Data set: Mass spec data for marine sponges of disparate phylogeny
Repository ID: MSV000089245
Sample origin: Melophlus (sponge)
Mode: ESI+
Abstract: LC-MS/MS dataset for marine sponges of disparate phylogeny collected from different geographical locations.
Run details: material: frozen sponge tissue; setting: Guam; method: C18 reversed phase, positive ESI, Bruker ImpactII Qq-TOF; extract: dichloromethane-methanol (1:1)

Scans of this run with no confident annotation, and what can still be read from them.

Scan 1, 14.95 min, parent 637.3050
637.3055[100] C33H51O8P2+ precursor
337.0235[45]
393.0862[37] C15H23O8P2+
581.2430[30] C29H43O8P2+
525.1803[18] C25H35O8P2+
147.1166[12] C11H15+
582.2465[9]
239.0466[7]
469.1180[7] C21H27O8P2+
394.0899[6]
526.1841[5]
338.0276[5]
295.1093[2]
83.0494[2] C5H7O+
163.0152[2] C5H8O4P+
148.1201[2]
189.1637[2]
583.2501[2]
227.0467[1]
260.9926[1]
470.1206[1]
161.1320[1]
ID: Ion formula probably C33H51O8P2+.
Candidates for C33H50O8P2 [M+H]+, with the chance of each: CC(C)(C)c1ccc(OP2(=O)OCC3(CO2)COP(=O)(Oc2ccc(C(C)(C)C)cc2C(C)(C)C)OC3)c(C(C)(C)C)c1, p=47% | other, p=53%

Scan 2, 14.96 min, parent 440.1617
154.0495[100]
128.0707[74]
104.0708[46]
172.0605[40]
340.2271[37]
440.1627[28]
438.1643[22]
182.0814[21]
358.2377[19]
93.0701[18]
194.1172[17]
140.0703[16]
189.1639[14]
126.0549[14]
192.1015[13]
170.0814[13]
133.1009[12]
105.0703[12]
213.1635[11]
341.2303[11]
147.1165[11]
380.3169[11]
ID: Small ions: 147.1165 C11H15+, 133.1009 C10H13+, 128.0707 C6H10NO2+, 105.0703 C8H9+, 104.0708 C4H10NO2+, 93.0701 C7H9+. Formula candidates: C23H26N3O4S+ (score 0.34, explains 81%); C20H24F2N3O6+ (score 0.14, explains 81%).

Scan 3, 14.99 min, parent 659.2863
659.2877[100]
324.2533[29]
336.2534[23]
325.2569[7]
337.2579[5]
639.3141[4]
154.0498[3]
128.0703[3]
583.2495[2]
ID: Likely formula C33H50O8P2 ([M+Na]+, ion C33H50NaO8P2+). Another ion of the same compound would help confirm this.

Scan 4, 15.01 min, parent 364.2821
364.2819[100] C22H38NO3+ precursor
104.0710[18] C4H10NO2+
90.0549[8] C3H8NO2+
154.0495[6] C7H8NO3+
362.2700[4]
128.0708[3] C6H10NO2+
ID: Ion formula probably C22H38NO3+.

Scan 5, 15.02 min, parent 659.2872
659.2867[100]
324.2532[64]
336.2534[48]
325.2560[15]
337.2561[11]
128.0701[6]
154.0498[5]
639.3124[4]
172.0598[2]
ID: Ion formula probably C33H50NaO8P2+. Another ion of the same compound would help confirm this.

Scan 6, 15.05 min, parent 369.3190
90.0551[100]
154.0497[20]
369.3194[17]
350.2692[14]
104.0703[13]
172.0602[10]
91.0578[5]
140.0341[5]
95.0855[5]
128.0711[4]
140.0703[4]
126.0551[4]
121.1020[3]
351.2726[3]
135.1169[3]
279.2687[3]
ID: Small ions: 104.0703 C4H10NO2+, 90.0551 C3H8NO2+.

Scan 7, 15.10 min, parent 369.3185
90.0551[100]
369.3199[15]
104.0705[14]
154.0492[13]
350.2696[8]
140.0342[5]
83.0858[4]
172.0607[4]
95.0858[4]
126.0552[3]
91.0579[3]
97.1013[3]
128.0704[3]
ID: Small ions: 140.0342 C6H6NO3+, 104.0705 C4H10NO2+, 90.0551 C3H8NO2+.

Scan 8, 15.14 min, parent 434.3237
434.3243[100] C24H45NNaO4+ precursor
104.0709[7] C4H10NO2+
154.0500[6] C7H8NO3+
128.0706[5] C6H10NO2+
ID: Likely formula C24H45NO4 ([M+Na]+, ion C24H45NNaO4+). Likely class: Carboxylic acids and derivatives. Another ion of the same compound would help confirm this.

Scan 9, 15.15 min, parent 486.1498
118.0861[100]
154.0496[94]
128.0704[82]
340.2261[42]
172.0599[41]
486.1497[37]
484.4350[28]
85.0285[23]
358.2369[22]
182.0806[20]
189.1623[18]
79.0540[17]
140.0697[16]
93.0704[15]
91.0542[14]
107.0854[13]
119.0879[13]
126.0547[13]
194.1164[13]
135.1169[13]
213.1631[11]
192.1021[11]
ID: Small ions: 135.1169 C10H15+, 118.0861 C5H12NO2+, 107.0854 C8H11+, 93.0704 C7H9+, 91.0542 C7H7+, 85.0285 C4H5O2+, 79.0540 C6H7+. Formula candidates: C23H24N3O9+ (score 0.31, explains 80%).

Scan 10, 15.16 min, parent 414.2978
414.2977[100] C26H40NO3+ precursor
118.0860[83] C5H12NO2+
412.3416[31]
104.0707[21] C4H10NO2+
354.3001[18]
394.3308[14]
380.3160[7]
355.3031[5]
119.0886[4]
116.0703[3] C5H10NO2+
95.0859[3] C7H11+
395.3346[3]
322.2732[3]
154.0499[3]
356.3138[3]
381.3185[2]
ID: Ion formula probably C26H40NO3+.

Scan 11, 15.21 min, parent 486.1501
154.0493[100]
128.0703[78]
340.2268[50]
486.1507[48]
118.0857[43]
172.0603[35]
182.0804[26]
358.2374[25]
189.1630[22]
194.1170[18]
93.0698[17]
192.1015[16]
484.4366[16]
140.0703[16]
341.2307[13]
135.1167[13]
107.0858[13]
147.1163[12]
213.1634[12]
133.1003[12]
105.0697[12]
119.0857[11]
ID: Small ions: 147.1163 C11H15+, 135.1167 C10H15+, 133.1003 C10H13+, 119.0857 C9H11+, 118.0857 C5H12NO2+, 107.0858 C8H11+, 105.0697 C8H9+, 93.0698 C7H9+.

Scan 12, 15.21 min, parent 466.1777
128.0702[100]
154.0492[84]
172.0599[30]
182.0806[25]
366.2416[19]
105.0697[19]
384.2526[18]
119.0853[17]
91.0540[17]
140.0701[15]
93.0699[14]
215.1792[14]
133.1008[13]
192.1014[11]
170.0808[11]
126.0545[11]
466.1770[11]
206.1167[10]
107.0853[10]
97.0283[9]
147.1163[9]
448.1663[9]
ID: Small ions: 147.1163 C11H15+, 133.1008 C10H13+, 119.0853 C9H11+, 107.0853 C8H11+, 105.0697 C8H9+, 93.0699 C7H9+, 91.0540 C7H7+. Often a marker: 91.0540 (benzyl or tropylium); isomers are possible. Formula candidates: C25H28N3O4S+ (score 0.15, explains 90%).

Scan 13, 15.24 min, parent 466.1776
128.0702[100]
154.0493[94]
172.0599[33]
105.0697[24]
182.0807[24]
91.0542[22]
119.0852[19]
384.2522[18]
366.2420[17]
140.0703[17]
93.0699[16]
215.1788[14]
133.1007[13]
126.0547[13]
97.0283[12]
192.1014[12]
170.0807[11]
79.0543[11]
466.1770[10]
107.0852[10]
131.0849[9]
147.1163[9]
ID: Small ions: 147.1163 C11H15+, 133.1007 C10H13+, 131.0849 C10H11+, 119.0852 C9H11+, 107.0852 C8H11+, 105.0697 C8H9+, 93.0699 C7H9+, 91.0542 C7H7+, 79.0543 C6H7+. Often a marker: 91.0542 (benzyl or tropylium); isomers are possible. Formula candidates: C25H28N3O4S+ (score 0.13, explains 91%).

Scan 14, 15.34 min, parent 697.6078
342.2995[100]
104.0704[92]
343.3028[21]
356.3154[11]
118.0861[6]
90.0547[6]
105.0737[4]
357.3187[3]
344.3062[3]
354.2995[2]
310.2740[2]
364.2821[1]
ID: Small ions: 118.0861 C5H12NO2+, 104.0704 C4H10NO2+, 90.0547 C3H8NO2+.

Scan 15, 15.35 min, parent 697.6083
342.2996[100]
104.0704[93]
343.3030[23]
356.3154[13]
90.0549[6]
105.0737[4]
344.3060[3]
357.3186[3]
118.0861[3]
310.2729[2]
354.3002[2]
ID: Small ions: 104.0704 C4H10NO2+, 90.0549 C3H8NO2+.

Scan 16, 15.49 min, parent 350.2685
350.2682[100] C21H36NO3+ precursor
154.0493[49] C7H8NO3+
128.0703[20] C6H10NO2+
172.0600[20]
140.0698[8] C7H10NO2+
332.2572[7] C21H34NO2+
126.0546[6] C6H8NO2+
182.0811[5] C9H12NO3+
155.0518[3]
104.0708[3] C4H10NO2+
166.0857[3] C9H12NO2+
113.0227[3] C5H5O3+
173.0631[3]
97.0284[3] C5H5O2+
170.0813[2] C8H12NO3+
152.0706[2]
333.2616[2]
294.2067[2]
110.0603[2]
ID: Likely formula C21H35NO3 ([M+H]+, ion C21H36NO3+).

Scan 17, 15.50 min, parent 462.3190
462.3177[100] C25H45NNaO5+ precursor
128.0701[15] C6H10NO2+
154.0493[13] C7H8NO3+
104.0705[9] C4H10NO2+
118.0859[7] C5H12NO2+
354.2976[5]
172.0595[5] C7H10NO4+
384.2512[4]
414.3210[4] C23H44NO5+
105.0703[4] C8H9+
119.0869[4]
402.2973[4] C23H41NNaO3+
380.1718[4]
182.0806[3] C9H12NO3+
ID: Ion formula probably C25H45NNaO5+. Another ion of the same compound would help confirm this.

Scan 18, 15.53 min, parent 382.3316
90.0550[100] C3H8NO2+
382.3311[65] C23H44NO3+ precursor
104.0707[48] C4H10NO2+
118.0862[29] C5H12NO2+
154.0493[15]
380.3153[13]
95.0858[9] C7H11+
128.0696[7] C6H10NO2+
364.2841[6]
83.0854[5] C6H11+
172.0601[5]
ID: Tentatively the lipid FA 20:1 amide of alanine (C23H43NO3, [M+H]+).

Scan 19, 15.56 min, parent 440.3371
380.3159[100] C23H42NO3+
118.0862[66] C5H12NO2+
104.0708[59] C4H10NO2+
381.3195[25]
348.2899[23] C22H38NO2+
440.3365[17] C25H46NO5+ precursor
154.0496[10] C7H8NO3+
95.0854[9] C7H11+
263.2366[9] C18H31O+
128.0711[8] C6H10NO2+
382.3298[7] C23H44NO3+
81.0698[6] C6H9+
109.1009[6] C8H13+
398.3260[5] C23H44NO4+
349.2940[5]
277.2537[5] C19H33O+
119.0882[4]
172.0598[4] C7H10NO4+
93.0698[4] C7H9+
121.1006[3]
105.0715[3]
135.1164[3]
ID: Ion formula probably C25H46NO5+.

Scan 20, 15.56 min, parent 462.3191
462.3192[100] C25H45NNaO5+ precursor
128.0702[16] C6H10NO2+
154.0495[13] C7H8NO3+
172.0611[6] C7H10NO4+
105.0708[6]
118.0868[5] C5H12NO2+
402.2976[5] C23H41NNaO3+
182.0813[5] C9H12NO3+
104.0704[4] C4H10NO2+
384.2538[4]
119.0850[4] C9H11+
366.2432[4]
215.1774[4]
133.1013[4] C10H13+
ID: Ion formula probably C25H45NNaO5+. Another ion of the same compound would help confirm this.

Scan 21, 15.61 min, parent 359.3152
341.3046[100] C21H41O3+
267.2676[85] C18H35O+
95.0857[25] C7H11+
342.3080[23]
109.1010[17] C8H13+
268.2710[17]
118.0862[15]
97.1012[14] C7H13+
85.1014[12] C6H13+
123.1168[10] C9H15+
285.2784[10] C18H37O2+
71.0857[9] C5H11+
81.0700[9] C6H9+
111.1166[9] C8H15+
137.1322[7] C10H17+
83.0856[7] C6H11+
249.2572[7] C18H33+
119.0895[5]
151.1477[3]
99.1169[3]
125.1322[3]
154.0493[3]
ID: Probably MG 18:0, C21H42O4, as [M+H]+.

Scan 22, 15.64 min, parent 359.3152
341.3046[100] C21H41O3+
267.2678[81] C18H35O+
95.0857[30] C7H11+
342.3079[23]
109.1011[19] C8H13+
104.0704[17]
268.2716[16]
85.1013[15] C6H13+
97.1013[14] C7H13+
123.1169[12] C9H15+
81.0701[11] C6H9+
71.0857[10] C5H11+
118.0862[9]
285.2784[9] C18H37O2+
111.1167[8] C8H15+
249.2572[8] C18H33+
83.0856[8] C6H11+
137.1320[7] C10H17+
67.0546[4] C5H7+
151.1475[4]
357.3190[4]
105.0739[4]
ID: Probably MG 18:0, C21H42O4, as [M+H]+.
